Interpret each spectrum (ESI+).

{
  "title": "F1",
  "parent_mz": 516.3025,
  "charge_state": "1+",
  "peaks": [[67.0547, 10, "C5H7+"], [69.0704, 10, "C5H9+"], [81.0701, 13, "C6H9+"], [83.0857, 12, "C6H11+"], [86.0966, 39, "C5H12N+"], [93.0700, 12, "C7H9+"], [95.0857, 18, "C7H11+"], [97.1013, 12, "C7H13+"], [99.0442, 11, "C5H7O2+"], [107.0857, 14, "C8H11+"], [109.1012, 10, "C8H13+"], [111.0804, 8, "C7H11O+"], [121.1012, 12], [123.1169, 7, "C9H15+"], [125.0961, 17], [135.1168, 11, "C10H15+"], [146.9818, 100], [151.1120, 18, "C10H15O+"], [293.2108, 26, "C18H29O3+"], [311.2574, 39, "C19H35O3+"], [457.2329, 42], [516.3046, 24, "C26H46NO7S+ (precursor)"]]
}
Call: Ion formula probably C26H46NO7S+. This spectrum alone may not be enough to confirm it. RT 295 s.

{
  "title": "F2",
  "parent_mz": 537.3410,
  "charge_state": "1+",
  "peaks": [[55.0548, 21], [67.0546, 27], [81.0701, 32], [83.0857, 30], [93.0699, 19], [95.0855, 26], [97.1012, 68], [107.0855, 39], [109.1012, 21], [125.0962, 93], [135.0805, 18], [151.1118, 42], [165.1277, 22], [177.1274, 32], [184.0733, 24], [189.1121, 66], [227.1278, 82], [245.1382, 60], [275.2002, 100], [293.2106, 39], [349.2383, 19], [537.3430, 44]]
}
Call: Candidate ion formulas, none certain: C30H49O8+ (score 0.76, explains 100%). If right, neutral C30H48O8, [M+H]+. Assuming C30H49O8+: peaks explained: 349.2383 C21H33O4+, 293.2106 C18H29O3+, 275.2002 C18H27O2+, 245.1382 C12H21O5+, 227.1278 C12H19O4+, 189.1121 C9H17O4+, 177.1274 C12H17O+, 165.1277 C11H17O+, 151.1118 C10H15O+, 135.0805 C9H11O+, 109.1012 C8H13+, 107.0855 C8H11+, 97.1012 C7H13+, 95.0855 C7H11+, 93.0699 C7H9+, 83.0857 C6H11+, 81.0701 C6H9+, 67.0546 C5H7+, 55.0548 C4H7+. RT 314 s.

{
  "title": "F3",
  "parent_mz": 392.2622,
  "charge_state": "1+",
  "peaks": [[55.0548, 5, "C4H7+"], [57.0704, 38, "C4H9+"], [67.0546, 5, "C5H7+"], [69.0702, 6, "C5H9+"], [71.0859, 13, "C5H11+"], [83.0857, 34, "C6H11+"], [95.0856, 6, "C7H11+"], [107.0855, 7, "C8H11+"], [109.1013, 11, "C8H13+"], [111.0806, 26, "C7H11O+"], [127.1118, 25, "C8H15O+"], [129.0912, 5, "C7H13O2+"], [139.0756, 5, "C8H11O2+"], [149.0235, 76, "C8H5O3+"], [150.0267, 12], [157.0861, 17, "C8H13O3+"], [167.0342, 8, "C8H7O4+"], [175.0967, 42, "C8H15O4+"], [201.1486, 46, "C11H21O3+"], [213.1123, 50, "C11H17O4+"], [231.1230, 21, "C11H19O5+"], [357.2277, 100, "C19H33O6+ loss of H2O + NH3"]]
}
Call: Ion formula probably C19H38NO7+. RT 295 s.

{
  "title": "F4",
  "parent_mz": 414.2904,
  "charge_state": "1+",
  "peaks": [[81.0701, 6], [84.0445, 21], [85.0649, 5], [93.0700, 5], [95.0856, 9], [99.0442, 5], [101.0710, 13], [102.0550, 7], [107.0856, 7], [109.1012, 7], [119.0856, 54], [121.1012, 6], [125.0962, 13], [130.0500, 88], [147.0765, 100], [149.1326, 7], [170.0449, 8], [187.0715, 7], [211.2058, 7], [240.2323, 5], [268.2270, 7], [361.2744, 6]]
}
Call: Fragments with one fitting formula: 149.1326 C11H17+, 147.0765 C5H11N2O3+, 130.0500 C5H8NO3+, 119.0856 C9H11+, 109.1012 C8H13+, 107.0856 C8H11+, 102.0550 C4H8NO2+, 101.0710 C4H9N2O+, 95.0856 C7H11+, 93.0700 C7H9+, 84.0445 C4H6NO+, 81.0701 C6H9+. Commonly read as 84.0445 (glutamate or glutamine fragment), though other structures fit. RT 298 s.

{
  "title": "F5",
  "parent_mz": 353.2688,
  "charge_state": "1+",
  "peaks": [[67.0547, 57, "C5H7+"], [71.0859, 35, "C5H11+"], [79.0545, 34, "C6H7+"], [81.0702, 98, "C6H9+"], [93.0700, 65, "C7H9+"], [95.0857, 99, "C7H11+"], [99.0806, 28, "C6H11O+"], [107.0857, 59, "C8H11+"], [109.1014, 60, "C8H13+"], [119.0856, 27, "C9H11+"], [121.1013, 62], [123.1170, 29, "C9H15+"], [131.0856, 32, "C10H11+"], [135.1168, 57, "C10H15+"], [145.1012, 28, "C11H13+"], [149.1329, 46, "C11H17+"], [159.1171, 26, "C12H15+"], [163.1484, 30, "C12H19+"], [173.1330, 32, "C13H17+"], [243.2106, 50, "C18H27+"], [261.2213, 100, "C18H29O+ loss of C3H8O3"], [335.2954, 31]]
}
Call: Tentatively the lipid MG 18:3 (C21H36O4, [M+H]+). RT 303 s.

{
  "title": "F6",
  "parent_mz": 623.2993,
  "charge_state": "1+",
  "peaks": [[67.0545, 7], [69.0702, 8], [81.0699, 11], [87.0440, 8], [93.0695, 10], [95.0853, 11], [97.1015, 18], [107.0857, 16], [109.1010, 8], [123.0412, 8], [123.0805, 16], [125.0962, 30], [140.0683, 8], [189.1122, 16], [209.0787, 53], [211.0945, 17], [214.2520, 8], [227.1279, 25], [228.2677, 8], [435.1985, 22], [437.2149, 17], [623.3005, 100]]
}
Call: Fragments with one fitting formula: 109.1010 C8H13+, 107.0857 C8H11+, 97.1015 C7H13+, 95.0853 C7H11+, 93.0695 C7H9+, 87.0440 C4H7O2+, 81.0699 C6H9+, 69.0702 C5H9+, 67.0545 C5H7+. RT 288 s.

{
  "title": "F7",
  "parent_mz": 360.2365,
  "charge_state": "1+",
  "peaks": [[60.0449, 40, "C2H6NO+"], [67.0546, 12, "C5H7+"], [69.0703, 9, "C5H9+"], [81.0700, 18, "C6H9+"], [88.0394, 14, "C3H6NO2+"], [93.0699, 12, "C7H9+"], [95.0856, 27, "C7H11+"], [99.0805, 9, "C6H11O+"], [106.0499, 100, "C3H8NO3+"], [107.0855, 15, "C8H11+"], [109.1013, 23, "C8H13+"], [119.0856, 12, "C9H11+"], [121.1013, 14], [125.0962, 22], [133.1012, 16], [135.1167, 11, "C10H15+"], [151.1119, 13, "C10H15O+"], [155.1068, 13, "C9H15O2+"], [163.1116, 9, "C11H15O+"], [173.1172, 11, "C9H17O3+"], [227.1280, 20, "C12H19O4+"], [325.2004, 12, "C18H29O5+ loss of H2O + NH3"]]
}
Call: Ion C18H34NO6+, likely [M+H]+ of C18H33NO6; structure open. RT 299 s.
Chance of each structure for C18H33NO6 [M+H]+: O=C(O)CCCCCCCCCCCCCC(=O)NC(CO)C(=O)O (in silico), p=13% | none of these, p=87%

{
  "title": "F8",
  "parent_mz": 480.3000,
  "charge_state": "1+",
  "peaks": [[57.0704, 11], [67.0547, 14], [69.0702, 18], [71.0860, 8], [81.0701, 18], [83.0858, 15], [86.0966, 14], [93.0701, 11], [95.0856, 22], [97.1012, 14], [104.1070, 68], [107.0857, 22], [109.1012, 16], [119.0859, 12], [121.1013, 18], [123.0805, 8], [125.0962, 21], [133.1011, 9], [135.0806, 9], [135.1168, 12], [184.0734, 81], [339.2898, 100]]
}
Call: Candidate ion formulas, none certain: C23H48NO5P2+ (score 0.11, explains 100%). Fragments with one fitting formula: 135.1168 C10H15+, 119.0859 C9H11+, 109.1012 C8H13+, 107.0857 C8H11+, 104.1070 C5H14NO+, 97.1012 C7H13+, 95.0856 C7H11+, 93.0701 C7H9+, 86.0966 C5H12N+, 83.0858 C6H11+, 81.0701 C6H9+, 71.0860 C5H11+, 69.0702 C5H9+, 67.0547 C5H7+, 57.0704 C4H9+. Commonly read as 104.1070 (choline), though other structures fit. RT 290 s.

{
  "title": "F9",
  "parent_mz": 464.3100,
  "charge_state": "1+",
  "peaks": [[57.0703, 8, "C4H9+"], [67.0546, 9, "C5H7+"], [69.0703, 14, "C5H9+"], [81.0701, 22, "C6H9+"], [83.0857, 12, "C6H11+"], [84.0807, 8, "C5H10N+"], [93.0699, 11, "C7H9+"], [95.0856, 23, "C7H11+"], [97.1013, 10, "C7H13+"], [107.0855, 11, "C8H11+"], [109.1012, 20, "C8H13+"], [119.0854, 8, "C9H11+"], [121.1011, 13], [133.1015, 8], [135.1167, 12, "C10H15+"], [149.1324, 8, "C11H17+"], [292.2994, 82, "C20H38N+"], [310.3098, 56, "C20H40NO+"], [411.3285, 11], [429.3367, 100], [446.3012, 23, "C23H45NO5P+ loss of H2O"], [464.3134, 36, "C23H47NO6P+ (precursor)"]]
}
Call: Ion formula probably C23H47NO6P+. Class: Glycerophospholipids. A better scan would help confirm this. RT 316 s.

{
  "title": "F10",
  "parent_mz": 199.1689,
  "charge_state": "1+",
  "peaks": [[55.0548, 8, "C4H7+"], [57.0704, 14, "C4H9+"], [67.0547, 6, "C5H7+"], [69.0702, 17, "C5H9+"], [71.0859, 13, "C5H11+"], [74.0968, 35], [81.0701, 11, "C6H9+"], [83.0857, 14, "C6H11+"], [85.1013, 7, "C6H13+"], [93.0700, 6, "C7H9+"], [95.0493, 5, "C6H7O+"], [95.0857, 13, "C7H11+"], [97.1013, 13, "C7H13+"], [100.0758, 11], [107.0859, 7, "C8H11+ loss of C4H12O2"], [121.1014, 7], [135.1168, 5, "C10H15+ loss of C2H8O2"], [140.0467, 5], [143.0855, 13], [157.1015, 14], [163.1485, 5, "C12H19+ loss of 2 H2O"], [199.1694, 100, "C12H23O2+ (precursor)"]]
}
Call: The ion is C12H23O2+. RT 305 s.
Chance of each structure: 5-Dodecanolide, CCCCCCCC1CCCC(=O)O1 as [M+H]+, p=30% | 3-hydroxylauric acid, CCCCCCCCCC(O)CC(=O)O as [M+H-H2O]+, p=3% | none of these, p=67%

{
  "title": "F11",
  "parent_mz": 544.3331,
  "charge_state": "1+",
  "peaks": [[55.0548, 6, "C4H7+"], [67.0547, 7, "C5H7+"], [69.0703, 9, "C5H9+"], [71.0859, 5, "C5H11+"], [81.0701, 14, "C6H9+"], [83.0857, 10, "C6H11+"], [86.0966, 41, "C5H12N+"], [93.0700, 6, "C7H9+"], [95.0855, 14, "C7H11+"], [97.1013, 12, "C7H13+"], [104.1071, 31, "C5H14NO+"], [107.0856, 7, "C8H11+"], [109.1012, 9, "C8H13+"], [121.1013, 9], [125.0962, 11], [135.1168, 6, "C10H15+"], [146.9819, 100, "C2H5NaO4P+"], [184.0737, 8], [227.1281, 7, "C12H19O4+"], [339.2898, 31, "C21H39O3+"], [485.2640, 45, "C23H43NaO7P+ loss of C3H9N"], [544.3370, 20, "C26H52NNaO7P+ (precursor)"]]
}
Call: Probably LPC 18:1, C26H52NO7P, as [M+Na]+. RT 311 s.

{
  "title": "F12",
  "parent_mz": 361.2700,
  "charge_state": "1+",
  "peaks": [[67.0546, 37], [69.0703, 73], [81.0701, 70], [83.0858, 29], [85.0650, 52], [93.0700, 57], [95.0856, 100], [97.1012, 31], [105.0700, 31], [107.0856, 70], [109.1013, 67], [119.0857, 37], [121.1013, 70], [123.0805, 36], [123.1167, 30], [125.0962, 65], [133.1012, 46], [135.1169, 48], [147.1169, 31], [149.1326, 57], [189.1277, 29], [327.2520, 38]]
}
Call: Candidate ion formulas, none certain: C18H37N2O5+ (score 0.40, explains 96%). Fragments with one fitting formula: 149.1326 C11H17+, 147.1169 C11H15+, 135.1169 C10H15+, 123.1167 C9H15+, 119.0857 C9H11+, 109.1013 C8H13+, 107.0856 C8H11+, 105.0700 C8H9+, 97.1012 C7H13+, 95.0856 C7H11+, 93.0700 C7H9+, 83.0858 C6H11+, 81.0701 C6H9+, 69.0703 C5H9+, 67.0546 C5H7+. RT 302 s.

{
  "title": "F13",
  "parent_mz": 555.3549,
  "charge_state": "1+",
  "peaks": [[55.0548, 23, "C4H7+"], [67.0547, 36, "C5H7+"], [81.0700, 34, "C6H9+"], [83.0857, 39, "C6H11+"], [93.0699, 32, "C7H9+"], [95.0492, 24, "C6H7O+"], [95.0855, 29, "C7H11+"], [97.1013, 66, "C7H13+"], [99.0805, 26, "C6H11O+"], [107.0857, 44, "C8H11+"], [109.1013, 37, "C8H13+"], [119.0856, 21, "C9H11+"], [121.1013, 22], [125.0962, 100], [153.0913, 20, "C9H13O2+"], [189.1123, 58, "C9H17O4+"], [227.1281, 80, "C12H19O4+"], [245.1382, 38, "C12H21O5+"], [275.2005, 29, "C18H27O2+"], [293.2106, 78, "C18H29O3+"], [399.2369, 19, "C21H35O7+"], [555.3590, 33, "C30H51O9+ (precursor)"]]
}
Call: Ion formula probably C30H51O9+. A better scan would help confirm this. RT 286 s.

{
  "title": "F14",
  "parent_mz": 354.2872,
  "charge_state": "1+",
  "peaks": [[55.0548, 3], [57.0704, 4, "C4H9+"], [59.0497, 17, "C3H7O+"], [67.0546, 4, "C5H7+"], [69.0703, 4, "C5H9+"], [81.0701, 10, "C6H9+"], [83.0858, 4, "C6H11+"], [87.0442, 9, "C4H7O2+"], [93.0700, 6, "C7H9+"], [95.0856, 11, "C7H11+"], [103.0754, 100, "C5H11O2+"], [107.0856, 5, "C8H11+"], [109.1012, 8, "C8H13+"], [119.0707, 4, "C5H11O3+"], [121.1012, 6], [123.1168, 3], [125.0961, 3], [133.1015, 4], [135.1170, 4, "C10H15+"], [147.1168, 3], [163.1332, 3], [319.2265, 3]]
}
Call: Ion C17H40NO6+, likely [M+NH4]+ of C17H36O6; structure open. A better scan would help confirm this. RT 297 s.
Chance of each structure for C17H36O6 [M+NH4]+: CCCCOCCOCCOCOCCOCCOCCCC, p=34% | none of these, p=66%

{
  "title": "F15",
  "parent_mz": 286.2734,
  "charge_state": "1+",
  "peaks": [[55.0548, 5, "C4H7+"], [56.0500, 9, "C3H6N+"], [57.0704, 7, "C4H9+"], [67.0546, 8, "C5H7+"], [69.0702, 9, "C5H9+"], [71.0859, 4, "C5H11+"], [79.0545, 5, "C6H7+"], [81.0701, 11, "C6H9+"], [82.0653, 3], [83.0857, 8, "C6H11+"], [93.0699, 6, "C7H9+"], [95.0856, 12, "C7H11+"], [97.1012, 5, "C7H13+"], [107.0856, 4, "C8H11+"], [109.1013, 6, "C8H13+"], [121.1012, 5], [135.1169, 3], [238.2530, 17, "C16H32N+ loss of CH4O2"], [240.0995, 4], [250.2529, 11, "C17H32N+ loss of 2 H2O"], [268.2633, 100, "C17H34NO+ loss of H2O"], [269.2666, 8]]
}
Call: Ion C17H36NO2+, likely [M+H]+ of C17H35NO2; structure open. Class: Organooxygen compounds. RT 294 s.

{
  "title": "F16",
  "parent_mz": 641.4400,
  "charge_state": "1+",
  "peaks": [[57.0704, 20, "C4H9+"], [69.0702, 23, "C5H9+"], [81.0701, 52, "C6H9+"], [83.0857, 25, "C6H11+"], [93.0699, 27, "C7H9+"], [95.0856, 75, "C7H11+"], [97.1013, 16, "C7H13+"], [105.0701, 17, "C8H9+"], [107.0857, 41, "C8H11+"], [109.1012, 42, "C8H13+"], [119.0855, 20, "C9H11+"], [121.1012, 23], [125.0959, 17], [135.1169, 20, "C10H15+"], [137.1325, 100, "C10H17+"], [155.1432, 24, "C10H19O+"], [183.1016, 16, "C10H15O3+"], [229.1593, 21, "C16H21O+"], [241.1591, 20, "C17H21O+"], [281.1884, 17, "C20H25O+"], [435.3260, 27, "C30H43O2+"], [623.4277, 23, "C39H59O6+ loss of H2O"]]
}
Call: Ion formula probably C39H61O7+. Another ion of the same compound would help confirm this. RT 313 s.

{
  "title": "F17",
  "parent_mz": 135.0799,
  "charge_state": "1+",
  "peaks": [[71.0294, 3], [79.0545, 5, "C6H7+ loss of C3H4O"], [91.0543, 9, "C7H7+ loss of C2H4O"], [93.0700, 2], [105.0700, 10, "C8H9+ loss of CH2O"], [107.0856, 100, "C8H11+ loss of CO"], [108.0889, 4], [109.0649, 8, "C7H9O+ loss of C2H2"], [135.0806, 13, "C9H11O+ (precursor)"]]
}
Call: Ion C9H11O+, likely [M+H]+ of C9H10O; structure open. Class: Benzene and substituted derivatives. RT 290 s.
Chance of each structure for C9H10O [M+H]+: 3,4-Dimethylbenzaldehyde, Cc1ccc(C=O)cc1C, p=15% | 2,4-Dimethylbenzaldehyde, Cc1ccc(C=O)c(C)c1, p=7% | 3,5-Dimethylbenzaldehyde, Cc1cc(C)cc(C=O)c1, p=4% | none of these, p=74%

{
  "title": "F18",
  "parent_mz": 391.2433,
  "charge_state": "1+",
  "peaks": [[57.0704, 14, "C4H9+"], [67.0547, 3], [69.0702, 4, "C5H9+"], [71.0859, 19, "C5H11+"], [81.0702, 6, "C6H9+"], [83.0857, 4], [93.0700, 3], [95.0857, 7, "C7H11+"], [107.0857, 5, "C8H11+"], [109.1014, 8, "C8H13+"], [119.0855, 3], [121.1012, 5], [123.1170, 4, "C9H15+"], [125.0963, 3], [147.1172, 3], [149.0235, 100, "C8H5O3+"], [167.0341, 11, "C8H7O4+"], [187.1330, 4, "C10H19O3+"], [245.2274, 4], [263.2376, 3], [355.2561, 3], [391.2455, 39, "C21H36NaO5+ (precursor)"]]
}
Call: Ion C21H36NaO5+, likely [M+Na]+ of C21H36O5; structure open. A better scan would help confirm this. RT 308 s.

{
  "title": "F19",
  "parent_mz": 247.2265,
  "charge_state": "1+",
  "peaks": [[57.0704, 52, "C4H9+"], [71.0859, 53, "C5H11+"], [85.1013, 47, "C6H13+"], [89.0598, 100], [99.1170, 3], [107.0703, 62, "C4H11O3+"], [124.0868, 3]]
}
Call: [M+H]+ of C14H30O3; a weak lead is 2-(2-decoxyethoxy)ethanol, CCCCCCCCCCOCCOCCO or something close to it. Class: Organooxygen compounds. RT 313 s.
Chance of each structure for C14H30O3 [M+H]+: 2-(2-decoxyethoxy)ethanol, CCCCCCCCCCOCCOCCO, p=69% | none of these, p=31%

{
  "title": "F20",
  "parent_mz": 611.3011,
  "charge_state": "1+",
  "peaks": [[55.0547, 5, "C4H7+"], [81.0698, 4, "C6H9+"], [83.0857, 9, "C6H11+"], [95.0852, 4, "C7H11+"], [97.1014, 10, "C7H13+"], [99.0438, 5, "C5H7O2+"], [107.0856, 8, "C8H11+"], [109.1008, 4, "C8H13+"], [111.0801, 6, "C7H11O+"], [123.0798, 4], [125.0962, 18], [135.0797, 4, "C9H11O+"], [189.1119, 11, "C9H17O4+"], [197.0788, 17, "C8H14NaO4+"], [211.0942, 28, "C9H16NaO4+"], [213.1121, 7, "C11H17O4+"], [214.2519, 4], [227.1280, 19, "C12H19O4+"], [245.0688, 4], [423.1982, 28, "C20H32NaO8+"], [437.2150, 14], [611.3014, 100, "C29H48NaO12+ (precursor)"]]
}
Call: Ion formula probably C29H48NaO12+. RT 284 s.

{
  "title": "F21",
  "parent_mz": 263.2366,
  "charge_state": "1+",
  "peaks": [[57.0704, 19, "C4H9+"], [67.0546, 25, "C5H7+"], [81.0701, 52, "C6H9+"], [91.0542, 23, "C7H7+"], [93.0701, 20, "C7H9+"], [95.0856, 53, "C7H11+"], [105.0699, 18, "C8H9+"], [107.0856, 23, "C8H11+"], [109.1013, 42, "C8H13+"], [119.0857, 21, "C9H11+"], [121.1012, 26], [123.1170, 17, "C9H15+"], [125.0962, 100], [129.0699, 16], [133.1013, 21], [135.1169, 20, "C10H15+"], [147.1169, 22, "C11H15+"], [161.1329, 15, "C12H17+"], [204.1827, 15], [244.2142, 23], [245.2269, 40, "C18H29+ loss of H2O"], [263.2364, 55, "C18H31O+ (precursor)"]]
}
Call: The ion is C18H31O+. Class: Fatty Acyls. RT 301 s.

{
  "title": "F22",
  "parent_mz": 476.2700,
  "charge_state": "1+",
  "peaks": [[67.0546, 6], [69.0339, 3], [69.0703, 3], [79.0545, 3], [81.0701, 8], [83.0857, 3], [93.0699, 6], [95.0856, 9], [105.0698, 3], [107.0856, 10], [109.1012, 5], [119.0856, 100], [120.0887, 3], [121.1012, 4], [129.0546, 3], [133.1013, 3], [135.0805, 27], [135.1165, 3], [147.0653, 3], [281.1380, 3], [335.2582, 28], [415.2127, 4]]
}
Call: Candidate ion formulas, none certain: C23H42NO7S+ (score 0.11, explains 100%). Fragments with one fitting formula: 119.0856 C9H11+, 109.1012 C8H13+, 107.0856 C8H11+, 95.0856 C7H11+, 93.0699 C7H9+, 81.0701 C6H9+, 67.0546 C5H7+. RT 290 s.

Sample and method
Species: Homo sapiens
Mass spectrometer: Q Exactive
Extract: ethanol-water (9:1)
Method: C18 positive ESI, Q Exactive
Clinical group: healthy
Material: vagina
Project: Amerindians UrbanizationGradient
